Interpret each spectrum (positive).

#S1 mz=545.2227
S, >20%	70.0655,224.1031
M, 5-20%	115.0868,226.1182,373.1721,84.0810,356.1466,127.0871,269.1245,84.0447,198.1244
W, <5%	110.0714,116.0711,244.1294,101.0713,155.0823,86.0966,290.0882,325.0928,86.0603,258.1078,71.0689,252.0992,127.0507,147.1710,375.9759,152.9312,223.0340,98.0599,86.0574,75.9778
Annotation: By mass alone: 127.0871 C6H11N2O+, 115.0868 C5H11N2O+, 84.0810 C5H10N+, 84.0447 C4H6NO+, 70.0655 C4H8N+. Formula: undetermined. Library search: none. Retention 22 s.

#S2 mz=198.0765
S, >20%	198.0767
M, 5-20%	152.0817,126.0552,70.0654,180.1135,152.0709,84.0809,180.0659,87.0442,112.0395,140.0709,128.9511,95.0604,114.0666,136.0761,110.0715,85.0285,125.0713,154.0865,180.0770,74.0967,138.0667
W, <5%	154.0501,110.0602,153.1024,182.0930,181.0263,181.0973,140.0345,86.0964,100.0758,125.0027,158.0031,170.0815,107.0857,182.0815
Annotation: Best ion formula, uncertain: C9H12NO4+. Confidence 0.80. Retention 23 s.
Fragment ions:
198.0767 = precursor
180.0659 = C9H10NO3+ loss of H2O
170.0815 = C8H12NO3+ loss of CO
154.0865 = C8H12NO2+ loss of CO2
154.0501 = C7H8NO3+ loss of C2H4O
152.0709 = C8H10NO2+ loss of CH2O2
140.0709 = C7H10NO2+ loss of C2H2O2
140.0345 = C6H6NO3+ loss of C3H6O
136.0761 = C8H10NO+ loss of CH2O3
126.0552 = C6H8NO2+ loss of C3H4O2
112.0395 = C5H6NO2+ loss of C4H6O2
110.0602 = C6H8NO+ loss of C3H4O3
107.0857 = C8H11+ loss of CHNO4
100.0758 = C5H10NO+ loss of C4H2O3
87.0442 = C4H7O2+ loss of C5H5NO2
85.0285 = C4H5O2+ loss of C5H7NO2
84.0809 = C5H10N+ loss of C4H2O4
70.0654 = C4H8N+ loss of C5H4O4

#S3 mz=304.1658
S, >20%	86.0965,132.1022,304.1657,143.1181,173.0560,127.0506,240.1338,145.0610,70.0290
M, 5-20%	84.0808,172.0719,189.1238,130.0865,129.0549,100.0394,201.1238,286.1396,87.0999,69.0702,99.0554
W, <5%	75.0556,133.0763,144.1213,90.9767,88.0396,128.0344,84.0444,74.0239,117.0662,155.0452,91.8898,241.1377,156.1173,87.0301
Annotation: C16H22N3O3+; most likely C16H21N3O3 as [M+H]+. No structure assigned. This scan alone may not settle the call. Confidence 0.72. Retention 45 s.
Fragment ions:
304.1657 = precursor
240.1338 = C11H18N3O3+ loss of C5H4
201.1238 = C9H17N2O3+ loss of C7H5N
189.1238 = C8H17N2O3+ loss of C8H5N
172.0719 = C6H10N3O3+ loss of C10H12
145.0610 = C5H9N2O3+ loss of C11H13N
143.1181 = C7H15N2O+ loss of C9H7NO2
133.0763 = C8H9N2+ loss of C8H13NO3
132.1022 = C6H14NO2+ loss of C10H8N2O
130.0865 = C6H12NO2+ loss of C10H10N2O
127.0506 = C5H7N2O2+ loss of C11H15NO
100.0394 = C4H6NO2+
99.0554 = C4H7N2O+
86.0965 = C5H12N+
84.0808 = C5H10N+
75.0556 = C2H7N2O+
70.0290 = C3H4NO+
69.0702 = C5H9+

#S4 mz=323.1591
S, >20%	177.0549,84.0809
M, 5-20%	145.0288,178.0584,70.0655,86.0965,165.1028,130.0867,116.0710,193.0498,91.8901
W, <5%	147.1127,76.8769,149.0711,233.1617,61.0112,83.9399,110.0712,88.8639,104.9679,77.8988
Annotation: By mass alone: 165.1028 C9H13N2O+, 130.0867 C6H12NO2+, 116.0710 C5H10NO2+, 86.0965 C5H12N+, 84.0809 C5H10N+, 70.0655 C4H8N+. Formula candidates: C16H23N2O5+, score 0.14. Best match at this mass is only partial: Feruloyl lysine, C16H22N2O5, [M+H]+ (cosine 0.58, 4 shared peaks). Retention 132 s.

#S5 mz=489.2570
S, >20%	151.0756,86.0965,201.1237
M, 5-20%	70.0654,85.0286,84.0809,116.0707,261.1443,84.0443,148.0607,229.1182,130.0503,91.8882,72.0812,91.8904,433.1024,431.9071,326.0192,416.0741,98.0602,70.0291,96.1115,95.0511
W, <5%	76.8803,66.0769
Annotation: By mass alone: 130.0503 C5H8NO3+, 116.0707 C5H10NO2+, 98.0602 C5H8NO+, 86.0965 C5H12N+, 85.0286 C4H5O2+, 84.0809 C5H10N+, 84.0443 C4H6NO+, 72.0812 C4H10N+, 70.0654 C4H8N+, 70.0291 C3H4NO+. Formula: undetermined. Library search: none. Retention 154 s.

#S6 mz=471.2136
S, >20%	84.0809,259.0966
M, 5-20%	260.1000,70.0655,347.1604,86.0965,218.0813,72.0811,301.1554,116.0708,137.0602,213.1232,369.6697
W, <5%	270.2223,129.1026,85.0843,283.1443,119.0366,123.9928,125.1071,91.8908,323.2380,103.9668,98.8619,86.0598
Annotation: By mass alone: 116.0708 C5H10NO2+, 86.0965 C5H12N+, 84.0809 C5H10N+, 72.0811 C4H10N+, 70.0655 C4H8N+. Formula candidates: C25H31N2O7+, score 0.27. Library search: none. Retention 160 s.

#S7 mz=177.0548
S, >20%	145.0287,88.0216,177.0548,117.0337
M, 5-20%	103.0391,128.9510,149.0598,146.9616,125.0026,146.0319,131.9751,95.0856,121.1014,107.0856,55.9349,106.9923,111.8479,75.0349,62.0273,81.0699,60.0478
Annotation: C10H9O3+; most likely C10H8O3 as [M+H]+. No structure assigned. Confidence 0.88. Retention 179 s.
Fragment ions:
177.0548 = precursor
149.0598 = C9H9O2+ loss of CO
145.0287 = C9H5O2+ loss of CH4O
117.0337 = C8H5O+ loss of C2H4O2

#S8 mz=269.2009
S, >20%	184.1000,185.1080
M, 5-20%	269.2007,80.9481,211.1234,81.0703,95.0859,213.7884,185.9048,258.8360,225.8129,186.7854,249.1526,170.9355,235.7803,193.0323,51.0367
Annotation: Best ion formula, uncertain: C18H25N2+. This spectrum alone may not be enough to confirm it. Confidence 0.61. Retention 235 s.
Fragment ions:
269.2007 = precursor
211.1234 = C14H15N2+ loss of C4H10
185.1080 = C12H13N2+ loss of C6H12
184.1000 = C12H12N2+•
95.0859 = C7H11+ loss of C11H14N2
81.0703 = C6H9+ loss of C12H16N2
Chance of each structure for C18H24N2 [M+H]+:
6PPD, CC(C)CC(C)Nc1ccc(Nc2ccccc2)cc1: 0.39
N-(4-Methylpentan-2-yl)-N-phenylbenzene-1,4-diamine, CC(C)CC(C)N(c1ccccc1)c1ccc(N)cc1: 0.09
4-N-(3-methylpentan-2-yl)-1-N-phenylbenzene-1,4-diamine, CCC(C)C(C)Nc1ccc(Nc2ccccc2)cc1: 0.04
not listed: 0.48

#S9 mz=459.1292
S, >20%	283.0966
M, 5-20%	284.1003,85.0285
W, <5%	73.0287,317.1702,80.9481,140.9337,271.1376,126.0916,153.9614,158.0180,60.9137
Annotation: Best ion formula, uncertain: C23H23O10+. This ion alone may not settle the call. Confidence 0.55. Retention 237 s.
Fragment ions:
283.0966 = C17H15O4+ loss of C6H8O6
85.0285 = C4H5O2+
73.0287 = C3H5O2+

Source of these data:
Species: Mus musculus
Instrument: Q Exactive
Material: feces
Treatment: mono-colonized with Bifidobacterium breve
Study: Mono-Colonized GF Reporter Mice
Repository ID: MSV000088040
